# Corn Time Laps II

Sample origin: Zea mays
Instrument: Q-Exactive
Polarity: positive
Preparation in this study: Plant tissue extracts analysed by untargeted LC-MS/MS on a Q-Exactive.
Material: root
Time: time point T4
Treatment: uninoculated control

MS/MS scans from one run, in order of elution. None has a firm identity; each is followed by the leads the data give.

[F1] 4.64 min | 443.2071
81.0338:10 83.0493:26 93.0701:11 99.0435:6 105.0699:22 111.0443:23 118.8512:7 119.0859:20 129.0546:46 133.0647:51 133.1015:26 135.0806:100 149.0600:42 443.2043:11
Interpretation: Best ion formula, uncertain: C25H31O7+. (p = 0.70).
Annotated peaks: 81.0338 C5H5O+; 83.0493 C5H7O+; 93.0701 C7H9+; 99.0435 C5H7O2+; 105.0699 C8H9+; 111.0443 C6H7O2+; 119.0859 C9H11+; 129.0546 C6H9O3+; 133.0647 C9H9O+; 133.1015 C10H13+; 135.0806 C9H11O+; 149.0600 C9H9O2+; 443.2043 precursor

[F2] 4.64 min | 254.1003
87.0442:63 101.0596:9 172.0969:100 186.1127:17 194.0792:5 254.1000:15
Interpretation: [M+Na]+ of C10H17NO5; best candidate, uncertain: 2-[acetyl(2-acetyloxyethyl)amino]ethyl acetate, CC(=O)OCCN(CCOC(C)=O)C(C)=O. Class: Carboxylic acids and derivatives. (p = 0.65).
Annotated peaks: 87.0442 C4H7O2+ (C6H10NNaO3 lost); 101.0596 C5H9O2+ (C5H8NNaO3 lost); 172.0969 C8H14NO3+ (C2H3NaO2 lost); 186.1127 C9H16NO3+ (CHNaO2 lost); 194.0792 C8H13NNaO3+ (C2H4O2 lost); 254.1000 precursor
Possible structures for C10H17NO5 [M+Na]+ (probability): 2-[acetyl(2-acetyloxyethyl)amino]ethyl acetate, CC(=O)OCCN(CCOC(C)=O)C(C)=O 0.65; something else 0.35

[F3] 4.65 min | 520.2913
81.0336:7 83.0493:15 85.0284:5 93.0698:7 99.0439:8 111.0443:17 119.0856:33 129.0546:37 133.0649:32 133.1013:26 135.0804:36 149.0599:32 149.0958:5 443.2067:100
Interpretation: Ion C28H42NO8+, likely [M+NH4]+ of C28H38O8; structure open. (p = 0.79).
Annotated peaks: 81.0336 C5H5O+; 83.0493 C5H7O+; 85.0284 C4H5O2+; 93.0698 C7H9+; 99.0439 C5H7O2+; 111.0443 C6H7O2+; 119.0856 C9H11+; 129.0546 C6H9O3+; 133.0649 C9H9O+; 133.1013 C10H13+; 135.0804 C9H11O+; 149.0599 C9H9O2+; 149.0958 C10H13O+; 443.2067 C25H31O7+ (C3H11NO lost)

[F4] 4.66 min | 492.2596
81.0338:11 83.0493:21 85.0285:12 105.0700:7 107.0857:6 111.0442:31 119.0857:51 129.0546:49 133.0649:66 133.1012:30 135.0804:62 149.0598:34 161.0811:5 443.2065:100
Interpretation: Ion C26H38NO8+, likely [M+NH4]+ of C26H34O8; structure open. (p = 0.86).
Annotated peaks: 81.0338 C5H5O+; 83.0493 C5H7O+; 85.0285 C4H5O2+; 105.0700 C8H9+; 107.0857 C8H11+; 111.0442 C6H7O2+; 119.0857 C9H11+; 129.0546 C6H9O3+; 133.0649 C9H9O+; 133.1012 C10H13+; 135.0804 C9H11O+; 149.0598 C9H9O2+; 161.0811 C7H13O4+; 443.2065 C25H31O7+ (CH7NO lost)

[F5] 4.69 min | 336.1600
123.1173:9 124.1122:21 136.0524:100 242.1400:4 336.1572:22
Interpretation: By mass alone: 124.1122 C8H14N+, 123.1173 C9H15+.

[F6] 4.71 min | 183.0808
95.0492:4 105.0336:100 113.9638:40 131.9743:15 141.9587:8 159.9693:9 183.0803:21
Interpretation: Likely Benzophenone, O=C(c1ccccc1)c1ccccc1 (C13H10O, [M+H]+). (p = 0.79).
Annotated peaks: 95.0492 C6H7O+ (C7H4 lost); 105.0336 C7H5O+ benzoyl; 183.0803 precursor
Possible structures for C13H10O [M+H]+ (probability): Benzophenone, O=C(c1ccccc1)c1ccccc1 0.79; something else 0.21

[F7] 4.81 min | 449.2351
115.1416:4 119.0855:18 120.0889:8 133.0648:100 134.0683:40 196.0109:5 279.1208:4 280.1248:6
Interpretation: Best ion formula, uncertain: C24H34NO7+. What was isolated is the M+1 isotope of that ion. (p = 0.50)

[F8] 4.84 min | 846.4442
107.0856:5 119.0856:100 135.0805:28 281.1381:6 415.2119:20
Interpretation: By mass alone: 135.0805 C9H11O+, 119.0856 C9H11+, 107.0856 C8H11+.
